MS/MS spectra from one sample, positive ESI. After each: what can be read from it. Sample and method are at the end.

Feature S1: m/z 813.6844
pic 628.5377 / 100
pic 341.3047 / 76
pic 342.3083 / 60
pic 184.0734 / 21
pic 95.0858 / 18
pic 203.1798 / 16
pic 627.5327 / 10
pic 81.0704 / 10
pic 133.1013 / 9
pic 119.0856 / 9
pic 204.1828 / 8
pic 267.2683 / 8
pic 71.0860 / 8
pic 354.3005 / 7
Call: The ion is C47H94N2O6P+. This scan alone may not settle the call. Observed at 12.8 min.

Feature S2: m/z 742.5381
pic 573.4877 / 100 <C37H65O4+ (loss of C4H12NO4P)>
pic 170.0574 / 30 <C4H13NO4P+>
pic 546.7874 / 4
pic 712.9044 / 4
pic 313.2736 / 4 <C19H37O3+>
pic 72.0815 / 3
Call: Likely formula C41H76NO8P ([M+H]+, ion C41H77NO8P+). Class: Glycerophospholipids. This scan alone may not settle the call. Observed at 12.7 min.

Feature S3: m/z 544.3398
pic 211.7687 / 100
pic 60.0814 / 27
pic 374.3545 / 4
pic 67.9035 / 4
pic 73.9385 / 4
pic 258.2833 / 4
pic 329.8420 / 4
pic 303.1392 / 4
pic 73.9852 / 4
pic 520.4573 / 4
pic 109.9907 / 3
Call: Ion formula probably C28H51NO7P+. Observed at 12.7 min.

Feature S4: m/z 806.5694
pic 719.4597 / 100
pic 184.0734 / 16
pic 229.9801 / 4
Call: Ion formula probably C46H81NO8P+. Observed at 12.8 min.

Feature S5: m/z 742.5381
pic 573.4878 / 100 <C37H65O4+ (loss of C4H12NO4P)>
pic 170.0577 / 24 <C4H13NO4P+>
pic 184.0734 / 12 <C5H15NO4P+>
pic 712.8958 / 12
pic 169.0868 / 4
pic 72.0812 / 4
pic 434.5152 / 3
pic 64.9510 / 3
pic 123.9632 / 3
Call: Likely formula C41H76NO8P ([M+H]+, ion C41H77NO8P+). Class: Glycerophospholipids. Observed at 12.8 min.
Ranked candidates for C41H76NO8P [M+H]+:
  CCCCCC=CCC=CCC=CCCCCC(=O)OCC(COP(=O)(O)OCCN(C)C)OC(=O)CCCCCCCCCCCCCCC 9%
  CCCCCC=CCC=CCCCCCCCC(=O)OC(COC(=O)CCCCCCCC=CCCCCCC)COP(=O)(O)OCCN(C)C 6%
  CCCCC=CCCCCCCCC(=O)OC(COC(=O)CCCCCCCCCC=CCC=CCCCCC)COP(=O)(O)OCCN(C)C 3%
  something else 82%

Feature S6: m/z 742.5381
pic 573.4874 / 100 <C37H65O4+ (loss of C4H12NO4P)>
pic 170.0578 / 29 <C4H13NO4P+>
pic 528.7779 / 7
pic 313.2729 / 4
pic 546.7863 / 4
pic 712.6904 / 4
pic 712.7573 / 3
pic 72.0812 / 3
Call: Likely formula C41H76NO8P ([M+H]+, ion C41H77NO8P+). Class: Glycerophospholipids. Observed at 12.7 min.
Ranked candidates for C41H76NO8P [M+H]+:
  CCCCCC=CCC=CCC=CCCCCC(=O)OCC(COP(=O)(O)OCCN(C)C)OC(=O)CCCCCCCCCCCCCCC 9%
  CCCCCC=CCC=CCCCCCCCC(=O)OC(COC(=O)CCCCCCCC=CCCCCCC)COP(=O)(O)OCCN(C)C 6%
  CCCCC=CCCCCCCCC(=O)OC(COC(=O)CCCCCCCCCC=CCC=CCCCCC)COP(=O)(O)OCCN(C)C 3%
  something else 82%

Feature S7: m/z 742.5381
pic 573.4875 / 100 <C37H65O4+ (loss of C4H12NO4P)>
pic 170.0575 / 26 <C4H13NO4P+>
pic 712.8557 / 6
pic 546.7881 / 5
pic 313.2733 / 3
pic 201.0559 / 3
pic 556.8640 / 3
pic 184.0732 / 3
pic 528.7774 / 3
Call: Likely formula C41H76NO8P ([M+H]+, ion C41H77NO8P+). Observed at 12.8 min.
Ranked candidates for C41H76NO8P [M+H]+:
  CCCCCC=CCC=CCC=CCCCCC(=O)OCC(COP(=O)(O)OCCN(C)C)OC(=O)CCCCCCCCCCCCCCC 9%
  CCCCCC=CCC=CCCCCCCCC(=O)OC(COC(=O)CCCCCCCC=CCCCCCC)COP(=O)(O)OCCN(C)C 6%
  CCCCC=CCCCCCCCC(=O)OC(COC(=O)CCCCCCCCCC=CCC=CCCCCC)COP(=O)(O)OCCN(C)C 3%
  something else 82%

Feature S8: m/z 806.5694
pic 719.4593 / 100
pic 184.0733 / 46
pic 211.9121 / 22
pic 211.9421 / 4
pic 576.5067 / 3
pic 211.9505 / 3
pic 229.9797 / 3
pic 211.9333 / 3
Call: Ion formula probably C46H81NO8P+. This scan alone may not settle the call. Observed at 12.7 min.

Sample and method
Organism or sample type: Saccharomyces cerevisiae
Acquired on: Q Exactive
Method: LC-MS PRM, Q Exactive HF, C18 reverse phase
Material: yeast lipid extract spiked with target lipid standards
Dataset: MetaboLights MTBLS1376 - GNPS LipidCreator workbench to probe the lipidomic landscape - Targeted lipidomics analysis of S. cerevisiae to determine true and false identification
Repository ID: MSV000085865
